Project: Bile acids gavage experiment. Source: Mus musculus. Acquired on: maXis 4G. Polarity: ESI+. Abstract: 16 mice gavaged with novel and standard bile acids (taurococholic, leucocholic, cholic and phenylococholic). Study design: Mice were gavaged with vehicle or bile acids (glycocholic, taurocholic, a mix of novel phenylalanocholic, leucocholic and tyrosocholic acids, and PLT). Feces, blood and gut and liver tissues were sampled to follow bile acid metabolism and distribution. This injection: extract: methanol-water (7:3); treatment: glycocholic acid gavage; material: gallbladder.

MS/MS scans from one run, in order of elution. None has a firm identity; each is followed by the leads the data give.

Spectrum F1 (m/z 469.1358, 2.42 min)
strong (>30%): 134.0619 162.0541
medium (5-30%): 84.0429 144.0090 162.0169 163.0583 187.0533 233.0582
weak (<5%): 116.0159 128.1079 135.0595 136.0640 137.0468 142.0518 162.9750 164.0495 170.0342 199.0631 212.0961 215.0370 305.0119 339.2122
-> Formula candidates: C19H25N4O8S+ (score 0.09, explains 89%). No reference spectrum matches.

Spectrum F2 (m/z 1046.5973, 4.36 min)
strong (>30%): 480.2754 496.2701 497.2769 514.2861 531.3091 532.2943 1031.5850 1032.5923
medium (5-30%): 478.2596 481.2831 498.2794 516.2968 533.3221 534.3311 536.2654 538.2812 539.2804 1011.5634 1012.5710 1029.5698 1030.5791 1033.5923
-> Mass differences fit NH3 to 1029.5698, H2O + NH3 to 1011.5634. No confident formula. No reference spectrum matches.

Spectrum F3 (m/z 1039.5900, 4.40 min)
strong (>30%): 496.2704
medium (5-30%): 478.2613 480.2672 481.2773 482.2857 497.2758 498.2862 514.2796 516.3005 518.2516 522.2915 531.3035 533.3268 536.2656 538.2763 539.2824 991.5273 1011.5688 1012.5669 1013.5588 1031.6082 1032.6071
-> Tentative composition C52H92N2NaO13S2+. This ion alone may not settle the call. (p = 0.50).
Assigned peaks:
  1011.5688 C51H90NNaO13S2+•
